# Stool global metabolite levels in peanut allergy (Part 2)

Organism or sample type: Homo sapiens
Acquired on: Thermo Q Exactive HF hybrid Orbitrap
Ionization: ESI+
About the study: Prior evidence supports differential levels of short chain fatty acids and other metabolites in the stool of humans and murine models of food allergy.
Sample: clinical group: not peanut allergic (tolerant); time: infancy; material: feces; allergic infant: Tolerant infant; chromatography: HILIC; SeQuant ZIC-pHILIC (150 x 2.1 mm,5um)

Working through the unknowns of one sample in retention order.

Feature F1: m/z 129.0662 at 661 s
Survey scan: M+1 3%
#1 56.0504,5% [C3H6N+ (loss of C2H3NO2)]
#2 83.0611,100% [C4H7N2+ (loss of CH2O2)]
#3 129.0661,39% [C5H9N2O2+ precursor]
Assignment: C5H9N2O2+; most likely C5H8N2O2 as [M+H]+. No structure assigned. Class: Carboxylic acids and derivatives. Confidence 0.80.

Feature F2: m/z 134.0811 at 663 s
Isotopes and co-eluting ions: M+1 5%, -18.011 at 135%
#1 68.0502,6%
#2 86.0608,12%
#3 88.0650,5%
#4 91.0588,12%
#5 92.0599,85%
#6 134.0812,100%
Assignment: Ion formula C5H12NO3+; adduct and structure open. A better scan would help confirm this.

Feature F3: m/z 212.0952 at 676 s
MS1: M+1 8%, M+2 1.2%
#1 58.0660,5% [C3H8N+ (loss of C4H10O4S)]
#2 59.0501,1% [C3H7O+ (loss of C4H11NO3S)]
#3 72.0816,4% [C4H10N+ (loss of C3H8O4S)]
#4 88.0763,1% [C4H10NO+ (loss of C3H8O3S)]
#5 90.0919,3% [C4H12NO+ (loss of C3H6O3S)]
#6 123.0114,3% [C3H7O3S+ (loss of C4H11NO)]
#7 168.0698,1% [C5H14NO3S+ (loss of C2H4O)]
#8 212.0953,100% [C7H18NO4S+ precursor]
Assignment: Ion formula C7H18NO4S+; adduct and structure open. Class: Organic sulfonic acids and derivatives. Confidence 1.00.
Candidates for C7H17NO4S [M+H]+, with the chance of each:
  C[N+](C)(CCO)CCCS(=O)(=O)[O-] 30%
  not listed 70%

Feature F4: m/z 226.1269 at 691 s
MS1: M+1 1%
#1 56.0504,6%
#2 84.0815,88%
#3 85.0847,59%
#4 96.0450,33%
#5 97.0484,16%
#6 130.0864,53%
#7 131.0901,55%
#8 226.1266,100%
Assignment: C11H17N2O3+; most likely C11H16N2O3 as [M+H]+. No structure assigned. Class: Carboxylic acids and derivatives. The selected precursor is its M+1 isotope peak. Confidence 0.78.

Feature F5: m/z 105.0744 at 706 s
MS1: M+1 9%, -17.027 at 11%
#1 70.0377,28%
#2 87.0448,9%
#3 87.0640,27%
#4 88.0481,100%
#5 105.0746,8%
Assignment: Losses from the precursor: NH3 to 88.0481, H2O to 87.0640, H2O + NH3 to 70.0377.

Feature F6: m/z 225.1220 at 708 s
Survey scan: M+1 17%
#1 56.0505,6% [C3H6N+ (loss of C8H11NO3)]
#2 67.0551,6% [C5H7+ (loss of C6H10N2O3)]
#3 84.0815,100% [C5H10N+ (loss of C6H7NO3)]
#4 96.0449,31% [C5H6NO+ (loss of C6H11NO2)]
#5 130.0865,79% [C6H12NO2+ (loss of C5H5NO)]
#6 225.1233,83% [C11H17N2O3+ precursor]
Assignment: C11H17N2O3+; most likely C11H16N2O3 as [M+H]+. No structure assigned. Class: Carboxylic acids and derivatives. Confidence 0.81.

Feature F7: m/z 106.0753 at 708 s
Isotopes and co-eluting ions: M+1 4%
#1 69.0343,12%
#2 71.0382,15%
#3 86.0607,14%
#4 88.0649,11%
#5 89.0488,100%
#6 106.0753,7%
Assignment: Losses from the precursor: NH3 to 89.0488, H2O to 88.0649, H2O + NH3 to 71.0382.

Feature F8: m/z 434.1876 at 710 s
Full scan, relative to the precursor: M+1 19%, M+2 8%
#1 58.0662,2% [C3H8N+]
#2 70.0659,3% [C4H8N+]
#3 72.0816,7% [C4H10N+]
#4 74.0066,3% [C2H4NS+]
#5 76.0223,1% [C2H6NS+]
#6 84.0814,4% [C5H10N+]
#7 99.0557,3% [C4H7N2O+]
#8 107.9940,2% [C2H6NS2+]
#9 112.0396,2% [C5H6NO2+]
#10 112.1127,2% [C7H14N+]
#11 127.0868,5% [C6H11N2O+]
#12 169.0973,6% [C8H13N2O2+]
#13 201.0695,4%
#14 257.1972,1% [C12H25N4O2+ (loss of C5H7NO2S2)]
#15 306.1308,2% [C12H24N3O2S2+ (loss of C5H8N2O2)]
#16 323.1570,6% [C12H27N4O2S2+ (loss of C5H5NO2)]
#17 374.1681,1% [C15H28N5O2S2+ (loss of C2H4O2)]
#18 375.1522,1% [C15H27N4O3S2+ (loss of C2H5NO)]
#19 392.1792,3% [C15H30N5O3S2+ (loss of C2H2O)]
#20 416.1787,4% [C17H30N5O3S2+ (loss of H2O)]
#21 417.1616,1% [C17H29N4O4S2+ (loss of NH3)]
#22 434.1890,100% [C17H32N5O4S2+ precursor]
Assignment: C17H32N5O4S2+; most likely C17H31N5O4S2 as [M+H]+. No structure assigned. Class: Carboxylic acids and derivatives. Confidence 0.84.

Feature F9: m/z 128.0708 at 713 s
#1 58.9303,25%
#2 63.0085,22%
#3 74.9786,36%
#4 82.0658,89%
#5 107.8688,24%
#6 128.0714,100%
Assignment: C6H10NO2+; most likely C6H9NO2 as [M+H]+. No structure assigned.

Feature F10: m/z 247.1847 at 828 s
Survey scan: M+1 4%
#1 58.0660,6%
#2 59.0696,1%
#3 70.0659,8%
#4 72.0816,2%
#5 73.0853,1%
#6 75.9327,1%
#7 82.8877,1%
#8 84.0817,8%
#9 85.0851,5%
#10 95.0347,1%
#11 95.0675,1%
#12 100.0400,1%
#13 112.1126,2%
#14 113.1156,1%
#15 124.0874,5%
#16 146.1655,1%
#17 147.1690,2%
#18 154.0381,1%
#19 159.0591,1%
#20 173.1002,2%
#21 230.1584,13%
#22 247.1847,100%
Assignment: Ion formula C11H24N3O3+; adduct and structure open. Class: Carboxylic acids and derivatives. The selected precursor is its M+1 isotope peak. Confidence 0.90.

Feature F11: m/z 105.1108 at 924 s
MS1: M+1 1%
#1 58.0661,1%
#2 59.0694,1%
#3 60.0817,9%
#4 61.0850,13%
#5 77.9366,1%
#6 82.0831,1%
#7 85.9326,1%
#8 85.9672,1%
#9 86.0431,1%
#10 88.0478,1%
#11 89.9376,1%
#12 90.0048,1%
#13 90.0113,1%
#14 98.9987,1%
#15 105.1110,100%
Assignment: Unknown.

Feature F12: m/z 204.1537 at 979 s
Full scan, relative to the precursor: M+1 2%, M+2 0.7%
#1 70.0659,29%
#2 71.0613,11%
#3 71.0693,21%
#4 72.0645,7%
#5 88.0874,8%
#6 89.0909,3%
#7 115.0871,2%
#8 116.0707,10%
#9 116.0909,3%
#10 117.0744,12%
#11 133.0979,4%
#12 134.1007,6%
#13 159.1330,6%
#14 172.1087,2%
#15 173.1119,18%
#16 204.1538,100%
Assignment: Losses from the precursor: CH5N to 173.1119, CH3NO to 159.1330. Small ions: 88.0874 C3H10N3+, 71.0613 C3H7N2+, 70.0659 C4H8N+.

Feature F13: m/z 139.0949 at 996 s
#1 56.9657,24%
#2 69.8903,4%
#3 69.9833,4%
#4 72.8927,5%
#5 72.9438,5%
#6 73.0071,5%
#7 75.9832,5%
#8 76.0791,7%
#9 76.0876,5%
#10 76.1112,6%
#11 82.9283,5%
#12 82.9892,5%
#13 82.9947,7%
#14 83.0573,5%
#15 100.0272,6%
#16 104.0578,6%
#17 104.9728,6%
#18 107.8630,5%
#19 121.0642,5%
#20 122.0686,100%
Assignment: Losses from the precursor: NH3 to 122.0686. Small ions: 76.0876 C2H10N3+. Tentative formulas, best first: C4H12N4Na+ 0.12. The spectrum may be mixed.

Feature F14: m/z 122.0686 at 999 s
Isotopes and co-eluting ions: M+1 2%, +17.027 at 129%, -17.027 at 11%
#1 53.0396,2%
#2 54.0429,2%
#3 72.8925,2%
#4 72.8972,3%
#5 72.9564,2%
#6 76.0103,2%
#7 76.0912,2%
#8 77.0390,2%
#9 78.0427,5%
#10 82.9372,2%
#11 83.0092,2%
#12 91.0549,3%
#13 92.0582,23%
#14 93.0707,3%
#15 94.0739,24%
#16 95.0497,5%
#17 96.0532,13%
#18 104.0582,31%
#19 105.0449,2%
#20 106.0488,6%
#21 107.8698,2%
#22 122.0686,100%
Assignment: Best ion formula, uncertain: C8H9O+. The selected precursor is its M+1 isotope peak.

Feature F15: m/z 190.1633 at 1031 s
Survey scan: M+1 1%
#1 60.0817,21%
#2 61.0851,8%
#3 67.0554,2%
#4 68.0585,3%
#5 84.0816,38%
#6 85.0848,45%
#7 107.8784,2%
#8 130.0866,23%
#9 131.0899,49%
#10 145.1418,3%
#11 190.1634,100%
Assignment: Ion formula C9H21N2O2+; adduct and structure open. The selected precursor is its M+1 isotope peak.

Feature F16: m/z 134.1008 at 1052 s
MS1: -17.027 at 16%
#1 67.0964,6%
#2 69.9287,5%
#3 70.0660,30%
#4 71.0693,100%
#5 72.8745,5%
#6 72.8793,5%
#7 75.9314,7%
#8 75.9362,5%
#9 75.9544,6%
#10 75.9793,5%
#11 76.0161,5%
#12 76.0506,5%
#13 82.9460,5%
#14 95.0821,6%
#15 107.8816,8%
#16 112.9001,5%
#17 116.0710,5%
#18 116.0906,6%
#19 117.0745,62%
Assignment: Losses from the precursor: NH3 to 117.0745.

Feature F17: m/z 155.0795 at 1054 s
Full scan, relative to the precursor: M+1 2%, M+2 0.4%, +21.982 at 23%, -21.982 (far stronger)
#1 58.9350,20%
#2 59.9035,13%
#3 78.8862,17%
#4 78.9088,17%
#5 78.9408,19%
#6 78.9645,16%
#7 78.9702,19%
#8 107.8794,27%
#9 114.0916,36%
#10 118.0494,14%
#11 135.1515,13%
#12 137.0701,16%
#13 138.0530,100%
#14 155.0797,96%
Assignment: Best ion formula, uncertain: C5H12N2NaO2+. A better scan would help confirm this.

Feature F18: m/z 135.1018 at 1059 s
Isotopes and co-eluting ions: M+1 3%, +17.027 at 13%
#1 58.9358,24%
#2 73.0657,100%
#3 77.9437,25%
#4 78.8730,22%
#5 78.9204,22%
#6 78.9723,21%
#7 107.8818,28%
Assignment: C6H15O3+; most likely C6H14O3 as [M+H]+. No structure assigned. Much of the strong signal is not assigned to this ion.

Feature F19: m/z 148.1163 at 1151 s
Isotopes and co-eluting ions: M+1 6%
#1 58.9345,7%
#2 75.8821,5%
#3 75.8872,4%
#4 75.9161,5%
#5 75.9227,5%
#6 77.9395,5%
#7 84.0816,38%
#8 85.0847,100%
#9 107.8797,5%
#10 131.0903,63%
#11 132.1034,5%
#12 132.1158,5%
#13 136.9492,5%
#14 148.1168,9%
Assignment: Losses from the precursor: NH3 to 131.0903.

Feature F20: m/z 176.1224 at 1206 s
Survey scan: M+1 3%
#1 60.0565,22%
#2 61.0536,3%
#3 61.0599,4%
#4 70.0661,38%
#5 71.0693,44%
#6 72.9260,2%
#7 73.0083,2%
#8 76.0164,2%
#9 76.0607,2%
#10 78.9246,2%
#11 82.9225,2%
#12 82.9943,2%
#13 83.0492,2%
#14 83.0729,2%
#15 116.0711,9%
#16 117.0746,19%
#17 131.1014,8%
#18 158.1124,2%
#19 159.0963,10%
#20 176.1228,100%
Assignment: Losses from the precursor: NH3 to 159.0963, CH3NO to 131.1014. Small ions: 70.0661 C4H8N+.
